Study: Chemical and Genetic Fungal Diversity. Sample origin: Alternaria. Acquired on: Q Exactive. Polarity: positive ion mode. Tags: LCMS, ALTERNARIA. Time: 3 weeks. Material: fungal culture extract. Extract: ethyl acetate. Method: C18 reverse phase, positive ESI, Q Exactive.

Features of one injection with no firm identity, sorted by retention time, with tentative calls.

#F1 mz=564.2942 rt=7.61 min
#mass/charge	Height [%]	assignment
69.034	2.1
80.050	2.1
111.044	2.3
119.086	100.0	C9H11+
120.089	4.0
129.055	3.5
133.065	12.7	C9H9O+
154.050	2.7
210.114	2.1
279.123	5.2	C15H19O5+
308.295	2.8
336.178	4.5
350.194	3.9
507.272	2.7
-> Ion formula probably C33H42NO7+.

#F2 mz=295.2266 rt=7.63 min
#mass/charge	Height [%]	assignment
55.055	11.5	C4H7+
67.054	32.5	C5H7+
69.070	22.8	C5H9+
71.086	17.8	C5H11+
79.054	17.7	C6H7+
81.034	13.3	C5H5O+
81.070	35.8	C6H9+
83.086	15.4	C6H11+
91.054	11.8	C7H7+
93.070	34.6	C7H9+
95.049	21.2	C6H7O+
95.086	25.3	C7H11+
99.080	17.9	C6H11O+
105.070	13.5	C8H9+
107.086	27.4	C8H11+
109.101	18.8	C8H13+
119.086	14.5	C9H11+
121.101	16.9	C9H13+
123.117	10.9	C9H15+
125.096	11.0	C8H13O+
133.101	18.8	C10H13+
135.117	17.8	C10H15+
147.117	17.7	C11H15+
149.133	13.5	C11H17+
151.112	48.6	C10H15O+
161.132	18.3	C12H17+
179.143	14.4	C12H19O+
277.216	100.0	C18H29O2+
-> A weak lead: FA 18:3;O, C18H30O3, [M+H]+.

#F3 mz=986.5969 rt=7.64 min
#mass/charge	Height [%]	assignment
69.070	2.0
81.070	2.6
85.065	6.1	C5H9O+
91.054	4.9	C7H7+ benzyl/tropylium
109.065	2.6
111.080	6.2	C7H11O+
127.075	4.5	C7H11O2+
133.101	100.0	C10H13+
134.105	3.6
135.080	9.0	C9H11O+
147.081	3.5
149.096	22.6	C10H13O+
153.091	7.3	C9H13O2+
171.102	17.8	C9H15O3+
189.112	19.2	C9H17O4+
209.117	2.7
337.201	7.9	C19H29O5+
485.290	15.3	C29H41O6+
486.292	2.5
500.379	3.6
501.383	2.4
507.270	4.3	C38H35O+
508.276	2.8
575.502	2.4
-> [2M+NH4]+ of C29H40O6, probably CCCc1ccc(C2OC(C(O)CO)C3OC(c4ccc(CCC)cc4)OC(CCC)C3O2)cc1. Another ion of the same compound would help confirm this.

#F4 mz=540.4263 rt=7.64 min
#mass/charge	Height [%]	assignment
62.060	4.2	C2H8NO+
81.070	13.4	C6H9+
84.081	5.5	C5H10N+
86.096	37.1	C5H12N+
95.085	3.5
100.112	41.8	C6H14N+
102.091	26.5	C5H12NO+
123.117	36.7	C9H15+
170.154	28.7	C10H20NO+
184.170	8.4	C11H22NO+
186.149	16.7	C10H20NO2+
196.133	15.5	C11H18NO2+
200.165	17.8	C11H22NO2+
210.149	17.8	C12H20NO2+
214.144	30.1	C11H20NO3+
228.159	26.9	C12H22NO3+
283.263	45.3	C18H35O2+
284.266	3.9
300.289	3.2
314.196	19.4	C16H28NO5+
328.212	14.6	C17H30NO5+
340.321	100.0	C21H42NO2+
341.324	11.0
366.336	4.8	C23H44NO2+
414.249	5.2
428.263	3.8
441.295	7.7
540.426	58.3	precursor
-> Ion formula probably C31H58NO6+.

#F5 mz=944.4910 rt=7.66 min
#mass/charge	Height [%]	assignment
107.049	9.0	C7H7O+
133.065	5.2	C9H9O+
135.080	100.0	C9H11O+
136.084	4.0
147.081	3.1
161.096	3.2
173.096	18.8	C12H13O+
191.107	30.0	C12H15O2+
209.117	39.3	C12H17O3+
210.121	2.0
285.148	3.4
325.180	15.8	C21H25O3+
419.221	3.2
457.237	2.4
475.248	3.2
493.258	9.0	C30H37O6+
609.320	2.5
-> Likely formula C57H66O11 ([M+NH4]+, ion C57H70NO11+).
Ranked candidates for C57H66O11 [M+NH4]+: CC(C)(c1ccc(OCC(O)CO)cc1)c1ccc(OCC(O)COc2ccc(C(C)(C)c3ccc(OCC(O)COc4ccc(C(C)(C)c5ccc(OCC6CO6)cc5)cc4)cc3)cc2)cc1 (in silico) (0.16); not listed (0.84)

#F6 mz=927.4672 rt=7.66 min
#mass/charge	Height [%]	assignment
105.070	3.5
107.049	9.9	C7H7O+
133.065	12.0	C9H9O+
135.080	100.0	C9H11O+
136.084	3.9
147.080	4.2	C10H11O+
161.096	3.5
173.096	23.7	C12H13O+
191.107	8.0	C12H15O2+
209.117	23.2	C12H17O3+
285.148	17.7	C18H21O3+
325.180	23.0	C21H25O3+
326.183	2.4
359.184	2.1
457.237	2.6
643.325	2.8
-> Ion formula probably C57H67O11+.

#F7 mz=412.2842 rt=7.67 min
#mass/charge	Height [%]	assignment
69.070	9.6	C5H9+
81.070	4.1	C6H9+
95.086	6.2	C7H11+
97.065	4.8	C6H9O+
107.086	4.0	C8H11+
109.101	5.9	C8H13+
119.086	5.3	C9H11+
143.086	9.1	C11H11+
161.132	3.9
170.117	16.6	C9H16NO2+
182.118	69.8	C10H16NO2+
183.121	5.4
196.097	10.3	C10H14NO3+
196.134	7.2	C11H18NO2+
199.148	4.1	C15H19+
201.164	5.8	C15H21+
213.164	14.0	C16H21+
214.107	100.0
215.111	6.3
217.195	8.4	C16H25+
224.164	6.1	C13H22NO2+
225.164	10.6	C17H21+
231.174	10.0	C16H23O+
243.174	4.7	C17H23O+
384.290	9.5	C25H38NO2+
394.274	29.4	C26H36NO2+
395.277	4.6
412.284	63.1	precursor
-> Composition C26H38NO3+; not identified further. Class: Prenol lipids.

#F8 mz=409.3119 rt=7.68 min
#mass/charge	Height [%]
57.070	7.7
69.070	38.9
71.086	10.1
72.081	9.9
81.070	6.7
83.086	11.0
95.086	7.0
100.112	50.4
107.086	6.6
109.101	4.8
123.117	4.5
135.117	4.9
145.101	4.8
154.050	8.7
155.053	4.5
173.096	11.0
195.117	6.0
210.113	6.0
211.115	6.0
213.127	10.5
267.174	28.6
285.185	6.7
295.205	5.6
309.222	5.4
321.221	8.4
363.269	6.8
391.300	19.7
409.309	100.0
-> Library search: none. No confident formula. Precursor loses C2H6O to 363.269. Low-mass fragments fit 154.050 C7H8NO3+, 145.101 C11H13+, 135.117 C10H15+, 123.117 C9H15+, 109.101 C8H13+, 107.086 C8H11+, 100.112 C6H14N+, 95.086 C7H11+, 83.086 C6H11+, 81.070 C6H9+, 72.081 C4H10N+, 71.086 C5H11+, 69.070 C5H9+, 57.070 C4H9+.

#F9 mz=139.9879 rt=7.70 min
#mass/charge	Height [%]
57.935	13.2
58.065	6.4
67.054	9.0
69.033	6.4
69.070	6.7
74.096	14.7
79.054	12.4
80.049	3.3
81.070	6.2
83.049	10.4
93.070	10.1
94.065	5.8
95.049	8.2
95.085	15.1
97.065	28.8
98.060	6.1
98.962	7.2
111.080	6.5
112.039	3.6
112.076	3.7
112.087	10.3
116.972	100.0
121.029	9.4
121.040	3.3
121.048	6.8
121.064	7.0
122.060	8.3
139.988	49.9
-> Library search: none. No confident formula.

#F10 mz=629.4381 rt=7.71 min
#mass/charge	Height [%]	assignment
317.209	74.5	C18H30NaO3+
318.212	7.8
335.219	100.0	C18H32NaO4+
336.223	10.4
629.439	44.7	precursor
-> Likely formula C36H62O7 ([M+Na]+, ion C36H62NaO7+).

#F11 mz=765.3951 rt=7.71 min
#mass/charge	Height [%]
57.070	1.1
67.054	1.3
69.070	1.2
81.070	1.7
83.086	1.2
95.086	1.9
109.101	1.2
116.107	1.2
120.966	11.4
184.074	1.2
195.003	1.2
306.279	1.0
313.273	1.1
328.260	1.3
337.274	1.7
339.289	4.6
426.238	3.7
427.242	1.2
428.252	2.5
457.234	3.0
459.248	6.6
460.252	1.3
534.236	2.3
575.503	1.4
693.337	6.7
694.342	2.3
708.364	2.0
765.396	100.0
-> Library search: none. No confident formula. Low-mass fragments fit 116.107 C6H14NO+, 109.101 C8H13+, 95.086 C7H11+, 83.086 C6H11+, 81.070 C6H9+, 69.070 C5H9+, 67.054 C5H7+, 57.070 C4H9+.

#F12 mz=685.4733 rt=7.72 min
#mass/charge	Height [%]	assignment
86.096	14.0	C5H12N+
100.112	36.1	C6H14N+
126.091	3.1
168.102	3.9
186.149	8.2	C10H20NO2+
196.133	52.3	C11H18NO2+
197.137	2.9
200.165	19.8	C11H22NO2+
210.149	100.0	C12H20NO2+
211.152	6.3
214.144	26.2	C11H20NO3+
228.159	52.3	C12H22NO3+
229.163	3.6
314.196	3.2
328.212	13.3	C17H30NO5+
441.296	3.5
455.311	2.8
541.349	2.7
555.364	4.5	C29H51N2O8+
668.448	19.0	C35H62N3O9+
669.451	4.0
-> Likely formula C35H61N3O9 ([M+NH4]+, ion C35H65N4O9+).
Ranked candidates for C35H61N3O9 [M+NH4]+: Enniatin A1, CCC(C)C1C(=O)OC(C(C)C)C(=O)N(C)C(C(C)CC)C(=O)OC(C(C)C)C(=O)N(C)C(C(C)C)C(=O)OC(C(C)C)C(=O)N1C (0.10); CCC(C)C1C(=O)OC(C(C)C)C(=O)N(C)C(CC(C)C)C(=O)OC(C(C)C)C(=O)N(C)C(C(C)C)C(=O)OC(C(C)C)C(=O)N1C (0.03); not listed (0.87)

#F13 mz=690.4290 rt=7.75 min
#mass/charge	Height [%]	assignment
100.112	0.6	C6H14N+
109.101	0.5	C8H13+
119.086	3.1	C9H11+
133.065	0.9	C9H9O+
184.073	1.5	C10H11NNaO+
210.149	1.2	C12H20NO2+
218.115	1.3	C11H17NNaO2+
232.131	2.8	C12H19NNaO2+
250.141	1.2	C12H21NNaO3+
336.178	7.3	C16H27NNaO5+
337.183	0.6
350.194	11.7	C17H29NNaO5+
351.197	1.0
354.188	0.6
368.204	1.0
463.277	2.1	C23H40N2NaO6+
477.294	0.7	C24H42N2NaO6+
491.274	0.6
563.330	5.2	C28H48N2NaO8+
564.334	0.8
577.346	2.0	C29H50N2NaO8+
690.428	100.0	precursor
-> Likely formula C35H61N3O9 ([M+Na]+, ion C35H61N3NaO9+).
Ranked candidates for C35H61N3O9 [M+Na]+: Enniatin A1, CCC(C)C1C(=O)OC(C(C)C)C(=O)N(C)C(C(C)CC)C(=O)OC(C(C)C)C(=O)N(C)C(C(C)C)C(=O)OC(C(C)C)C(=O)N1C (0.33); CCC(C)C1OC(=O)C(C(C)C)N(C)C(=O)C(C(C)C)OC(=O)C(CC(C)C)N(C)C(=O)C(C(C)C)OC(=O)C(C(C)C)N(C)C1=O (0.08); CCC(C)C1C(=O)OC(C(C)C)C(=O)N(C)C(CC(C)C)C(=O)OC(C(C)C)C(=O)N(C)C(C(C)C)C(=O)OC(C(C)C)C(=O)N1C (0.06); Enniatin E, CCC(C)C1C(=O)OC(C(C)C)C(=O)N(C)C(C(C)C)C(=O)OC(C(C)C)C(=O)N(C)C(CC(C)C)C(=O)OC(C(C)C)C(=O)N1C (0.05); not listed (0.48)

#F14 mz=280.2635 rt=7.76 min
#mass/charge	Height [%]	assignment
55.055	16.0	C4H7+
57.070	16.0	C4H9+
67.054	60.5	C5H7+
69.070	41.2	C5H9+
81.070	99.8	C6H9+
83.086	43.2	C6H11+
93.070	14.4	C7H9+
95.086	100.0	C7H11+
97.101	35.1	C7H13+
107.086	18.9	C8H11+
109.101	73.0	C8H13+
114.091	13.2	C6H12NO+
119.086	14.2	C9H11+
121.101	23.1	C9H13+
123.117	45.7	C9H15+
133.101	18.1	C10H13+
135.117	23.2	C10H15+
137.133	20.2	C10H17+
147.117	18.7	C11H15+
149.133	22.4	C11H17+
151.148	12.6	C11H19+
161.133	16.0
163.148	15.7	C12H19+
165.164	12.8	C12H21+
175.148	12.5
245.226	55.7	C18H29+
263.237	82.8	C18H31O+
280.264	88.5	precursor
-> A weak lead: FA 18:2 amide, C18H33NO, [M+H]+.

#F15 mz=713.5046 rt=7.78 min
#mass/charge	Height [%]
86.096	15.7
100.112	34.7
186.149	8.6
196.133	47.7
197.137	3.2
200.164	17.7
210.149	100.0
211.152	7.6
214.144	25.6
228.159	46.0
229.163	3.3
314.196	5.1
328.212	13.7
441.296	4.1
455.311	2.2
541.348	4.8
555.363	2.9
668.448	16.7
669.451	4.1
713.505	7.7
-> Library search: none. Ranked ion formulas (unconfirmed): C37H69N4O9+, score 0.13. Precursor loses C2H7N to 668.448. Low-mass fragments fit 100.112 C6H14N+, 86.096 C5H12N+.

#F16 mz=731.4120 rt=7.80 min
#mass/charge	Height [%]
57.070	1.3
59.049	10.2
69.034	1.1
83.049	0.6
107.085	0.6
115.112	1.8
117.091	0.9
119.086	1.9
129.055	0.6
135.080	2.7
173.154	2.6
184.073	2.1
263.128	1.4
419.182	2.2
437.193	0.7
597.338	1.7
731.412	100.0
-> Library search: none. Ranked ion formulas (unconfirmed): C39H59N2O11+, score 0.11. Low-mass fragments fit 173.154 C10H21O2+, 135.080 C9H11O+, 129.055 C6H9O3+, 119.086 C9H11+, 117.091 C6H13O2+, 115.112 C7H15O+, 107.085 C8H11+, 83.049 C5H7O+, 69.034 C4H5O+, 59.049 C3H7O+, 57.070 C4H9+.

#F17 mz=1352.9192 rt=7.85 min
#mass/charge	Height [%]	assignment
100.112	22.9	C6H14N+
166.086	2.1
186.149	6.7	C10H20NO2+
196.133	40.7	C11H18NO2+
200.164	14.8	C11H22NO2+
210.149	100.0	C12H20NO2+
211.152	5.1
214.144	22.3	C11H20NO3+
228.159	45.3	C12H22NO3+
229.163	2.4
314.196	9.2	C16H28NO5+
328.211	13.4	C17H30NO5+
428.264	2.5
441.295	8.0	C23H41N2O6+
455.311	3.0
541.348	14.8
555.363	4.8
668.447	84.2
669.450	12.4
685.473	2.8
686.459	2.1
-> [2M+NH4]+ of C35H61N3O9; a weak lead is CCC(C)C1C(=O)OC(C(C)C)C(=O)N(C)C(CC(C)C)C(=O)OC(C(C)C)C(=O)N(C)C(C(C)C)C(=O)OC(C(C)C)C(=O)N1C or something close to it. Another ion of the same compound would help confirm this.

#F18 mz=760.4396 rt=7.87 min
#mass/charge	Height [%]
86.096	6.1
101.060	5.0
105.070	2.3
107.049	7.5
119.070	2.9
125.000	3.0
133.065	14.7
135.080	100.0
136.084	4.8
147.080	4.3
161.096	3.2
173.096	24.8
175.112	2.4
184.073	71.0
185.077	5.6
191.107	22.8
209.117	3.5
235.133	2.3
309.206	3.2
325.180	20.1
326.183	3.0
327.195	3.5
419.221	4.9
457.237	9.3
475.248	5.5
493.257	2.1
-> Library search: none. No confident formula. Low-mass fragments fit 135.080 C9H11O+, 107.049 C7H7O+, 101.060 C5H9O2+, 86.096 C5H12N+.

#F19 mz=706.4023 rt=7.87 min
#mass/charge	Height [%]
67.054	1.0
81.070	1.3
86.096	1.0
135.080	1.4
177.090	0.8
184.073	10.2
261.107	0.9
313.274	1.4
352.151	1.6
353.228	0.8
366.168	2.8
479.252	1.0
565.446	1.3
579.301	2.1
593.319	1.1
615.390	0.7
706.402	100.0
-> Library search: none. No confident formula. Low-mass fragments fit 135.080 C9H11O+, 86.096 C5H12N+, 81.070 C6H9+, 67.054 C5H7+.
